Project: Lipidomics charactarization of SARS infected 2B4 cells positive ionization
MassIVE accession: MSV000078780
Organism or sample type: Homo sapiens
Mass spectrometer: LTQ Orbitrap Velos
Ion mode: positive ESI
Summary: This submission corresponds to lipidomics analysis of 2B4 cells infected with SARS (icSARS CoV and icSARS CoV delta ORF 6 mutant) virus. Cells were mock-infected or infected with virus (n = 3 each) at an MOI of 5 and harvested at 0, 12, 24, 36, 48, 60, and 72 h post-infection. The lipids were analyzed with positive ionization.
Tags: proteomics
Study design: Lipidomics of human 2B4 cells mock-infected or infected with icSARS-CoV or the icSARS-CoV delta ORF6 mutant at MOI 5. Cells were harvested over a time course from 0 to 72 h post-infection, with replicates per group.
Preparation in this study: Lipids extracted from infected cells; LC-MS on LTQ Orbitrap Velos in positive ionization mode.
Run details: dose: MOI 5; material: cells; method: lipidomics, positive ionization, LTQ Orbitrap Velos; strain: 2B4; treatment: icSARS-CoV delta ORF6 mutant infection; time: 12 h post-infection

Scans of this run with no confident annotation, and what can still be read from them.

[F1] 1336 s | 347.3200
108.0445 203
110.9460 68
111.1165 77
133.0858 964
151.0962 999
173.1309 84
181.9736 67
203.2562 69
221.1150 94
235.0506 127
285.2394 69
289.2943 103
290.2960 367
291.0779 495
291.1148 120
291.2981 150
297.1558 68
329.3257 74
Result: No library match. No confident formula. By mass alone: 133.0858 C6H13O3+, 111.1165 C8H15+, 108.0445 C6H6NO+.

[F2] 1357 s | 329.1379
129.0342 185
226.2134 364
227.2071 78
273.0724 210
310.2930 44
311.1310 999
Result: Ion formula probably C19H21O5+.

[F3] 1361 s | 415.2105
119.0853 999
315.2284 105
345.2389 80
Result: Ion formula probably C24H31O6+. Confidence 0.70.
Fragment ions: 119.0853 C9H11+
Chance of each structure for C24H30O6 [M+H]+: Dimethyldibenzylidene sorbitol, Cc1ccc(C2OC3COC(c4ccc(C)c(C)c4)OC3C(C(O)CO)O2)cc1C 0.16 | CCc1ccc(C2OC3COC(c4ccc(CC)cc4)OC3C(C(O)CO)O2)cc1 0.08 | none of these 0.76

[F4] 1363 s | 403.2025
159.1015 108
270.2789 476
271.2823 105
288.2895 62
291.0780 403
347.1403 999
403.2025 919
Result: Tentatively Cc1cc2c(c(C(C)(C)C)c1)OP(=O)(O)Oc1c(cc(C)cc1C(C)(C)C)C2 (C23H31O4P, [M+H]+). Confidence 0.56.
Fragment ions: 403.2025 C23H32O4P+ precursor | 347.1403 C19H24O4P+ (C4H8 lost) | 291.0780 C15H16O4P+
Chance of each structure for C23H31O4P [M+H]+: Cc1cc2c(c(C(C)(C)C)c1)OP(=O)(O)Oc1c(cc(C)cc1C(C)(C)C)C2 0.56 | none of these 0.44

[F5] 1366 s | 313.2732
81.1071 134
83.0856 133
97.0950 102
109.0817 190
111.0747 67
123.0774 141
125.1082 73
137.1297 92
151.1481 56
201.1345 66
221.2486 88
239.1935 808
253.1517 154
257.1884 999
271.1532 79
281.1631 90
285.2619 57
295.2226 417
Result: Ion formula probably C19H37O3+. Some main peaks are unassigned, so the spectrum may be mixed.

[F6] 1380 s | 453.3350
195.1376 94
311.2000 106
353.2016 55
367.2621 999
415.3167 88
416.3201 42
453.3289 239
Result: Ion formula probably C30H45O3+. Confidence 0.78.
Fragment ions: 367.2621 C25H35O2+ (C5H10O lost) | 311.2000 C21H27O2+ | 195.1376 C12H19O2+

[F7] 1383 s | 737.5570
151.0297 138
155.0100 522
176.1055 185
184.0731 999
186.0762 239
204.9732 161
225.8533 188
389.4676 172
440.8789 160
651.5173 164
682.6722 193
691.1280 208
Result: Likely formula C42H77N2O6P ([M+H]+, ion C42H78N2O6P+).

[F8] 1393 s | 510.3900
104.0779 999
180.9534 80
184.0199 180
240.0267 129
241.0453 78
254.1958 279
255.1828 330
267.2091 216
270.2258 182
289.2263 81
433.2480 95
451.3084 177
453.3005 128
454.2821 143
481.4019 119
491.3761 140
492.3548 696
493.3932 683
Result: Ion formula probably C26H57NO6P+. A better scan would help confirm this.

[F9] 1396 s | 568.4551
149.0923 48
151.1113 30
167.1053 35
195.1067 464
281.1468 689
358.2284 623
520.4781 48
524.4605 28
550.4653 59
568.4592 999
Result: Ion formula probably C33H62NO6+. A better scan would help confirm this. Some main peaks are unassigned, so the spectrum may be mixed.

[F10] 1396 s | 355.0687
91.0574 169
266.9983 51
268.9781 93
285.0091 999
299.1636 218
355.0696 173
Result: Likely siloxane background ion. Confidence 0.95.

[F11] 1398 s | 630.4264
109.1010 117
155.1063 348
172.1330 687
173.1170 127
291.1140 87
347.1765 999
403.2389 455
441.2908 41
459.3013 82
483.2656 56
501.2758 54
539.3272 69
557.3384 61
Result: Ion formula probably C37H61NO5P+. Confidence 0.66.
Fragment ions: 557.3384 C33H50O5P+ (C4H11N lost) | 501.2758 C29H42O5P+ | 459.3013 C28H44O3P+ | 403.2389 C24H36O3P+ | 347.1765 C20H28O3P+ | 291.1140 C16H20O3P+ | 172.1330 C9H18NO2+ | 155.1063 C9H15O2+ | 109.1010 C8H13+

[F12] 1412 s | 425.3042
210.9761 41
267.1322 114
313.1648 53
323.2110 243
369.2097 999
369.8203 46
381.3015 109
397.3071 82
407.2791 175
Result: Ion formula C28H41O3+; adduct and structure open. A better scan would help confirm this. Some main peaks are unassigned, so the spectrum may be mixed.

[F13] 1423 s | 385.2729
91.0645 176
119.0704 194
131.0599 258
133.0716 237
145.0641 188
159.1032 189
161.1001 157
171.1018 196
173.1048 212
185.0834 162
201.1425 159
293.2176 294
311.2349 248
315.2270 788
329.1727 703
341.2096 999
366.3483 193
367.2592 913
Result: Ion formula probably C25H37O3+. Some main peaks are unassigned, so the spectrum may be mixed.

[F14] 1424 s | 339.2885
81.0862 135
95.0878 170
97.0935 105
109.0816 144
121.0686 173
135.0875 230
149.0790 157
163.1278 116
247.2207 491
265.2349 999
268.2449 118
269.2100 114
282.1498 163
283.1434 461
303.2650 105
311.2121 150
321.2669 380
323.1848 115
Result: Ion formula C21H39O3+; adduct and structure open. A better scan would help confirm this. Some main peaks are unassigned, so the spectrum may be mixed.

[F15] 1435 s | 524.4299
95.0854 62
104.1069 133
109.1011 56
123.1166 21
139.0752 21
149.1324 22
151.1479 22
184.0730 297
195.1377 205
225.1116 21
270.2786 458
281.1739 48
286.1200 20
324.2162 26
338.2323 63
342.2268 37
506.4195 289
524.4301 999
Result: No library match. No confident formula. Mass differences fit H2O to 506.4195. By mass alone: 109.1011 C8H13+, 104.1069 C5H14NO+, 95.0854 C7H11+.

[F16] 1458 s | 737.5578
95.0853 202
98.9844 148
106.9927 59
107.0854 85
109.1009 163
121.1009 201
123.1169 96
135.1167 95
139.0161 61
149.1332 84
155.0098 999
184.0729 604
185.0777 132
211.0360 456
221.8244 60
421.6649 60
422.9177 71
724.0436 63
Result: Ion formula probably C42H78N2O6P+. Confidence 0.52.
Fragment ions: 211.0360 C6H12O6P+ | 184.0729 C5H15NO4P+ | 155.0098 C3H8O5P+ | 149.1332 C11H17+ | 139.0161 C3H8O4P+ | 135.1167 C10H15+ | 123.1169 C9H15+ | 121.1009 C9H13+ | 109.1009 C8H13+ | 107.0854 C8H11+ | 98.9844 H4O4P+ | 95.0853 C7H11+

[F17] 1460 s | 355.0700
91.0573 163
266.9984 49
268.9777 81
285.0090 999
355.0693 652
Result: Likely siloxane background ion. Confidence 0.95.

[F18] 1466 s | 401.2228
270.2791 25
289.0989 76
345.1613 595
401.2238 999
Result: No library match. Tentative formulas, best first: C24H34O3P+ (81% of fragment height). Mass differences fit C4H8 to 345.1613.

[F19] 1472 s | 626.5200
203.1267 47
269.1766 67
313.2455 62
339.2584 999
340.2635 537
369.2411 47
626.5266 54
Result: Ion formula probably C41H69O4+. What was isolated is the M+1 isotope of that ion.

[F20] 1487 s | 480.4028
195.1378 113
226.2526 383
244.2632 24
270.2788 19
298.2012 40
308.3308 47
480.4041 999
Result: Ion formula probably C29H54NO4+. Confidence 0.76.
Fragment ions: 480.4041 C29H54NO4+ precursor | 308.3308 C21H42N+ | 298.2012 C16H28NO4+ | 270.2788 C17H36NO+ | 244.2632 C15H34NO+ | 226.2526 C15H32N+ | 195.1378 C12H19O2+

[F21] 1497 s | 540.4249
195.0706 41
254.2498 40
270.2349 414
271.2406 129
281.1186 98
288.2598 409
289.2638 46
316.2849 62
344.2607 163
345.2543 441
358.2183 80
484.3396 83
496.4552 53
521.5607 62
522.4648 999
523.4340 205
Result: Ion formula probably C31H58NO6+.

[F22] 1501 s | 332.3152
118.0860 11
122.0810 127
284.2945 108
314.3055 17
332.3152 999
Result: Ion formula probably C19H42NO3+. Confidence 0.62.
Fragment ions: 332.3152 C19H42NO3+ precursor | 314.3055 C19H40NO2+ (H2O lost) | 284.2945 C18H38NO+ (CH4O2 lost) | 122.0810 C4H12NO3+ | 118.0860 C5H12NO2+

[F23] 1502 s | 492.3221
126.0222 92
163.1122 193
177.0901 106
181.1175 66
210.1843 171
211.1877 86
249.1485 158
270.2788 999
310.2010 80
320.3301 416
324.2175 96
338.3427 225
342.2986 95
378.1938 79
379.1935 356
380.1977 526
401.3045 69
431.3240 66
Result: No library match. Tentative formulas, best first: C28H47NO4P+ (77% of fragment height). By mass alone: 163.1122 C11H15O+.

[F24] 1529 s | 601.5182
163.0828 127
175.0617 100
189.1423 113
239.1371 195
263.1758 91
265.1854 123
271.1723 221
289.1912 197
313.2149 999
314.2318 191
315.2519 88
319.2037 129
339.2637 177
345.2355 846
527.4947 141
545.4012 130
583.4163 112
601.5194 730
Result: Ion formula probably C39H69O4+. A better scan would help confirm this. Some main peaks are unassigned, so the spectrum may be mixed.

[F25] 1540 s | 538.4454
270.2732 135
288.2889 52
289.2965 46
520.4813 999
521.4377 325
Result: Ion formula probably C32H60NO5+. A better scan would help confirm this. Some main peaks are unassigned, so the spectrum may be mixed.
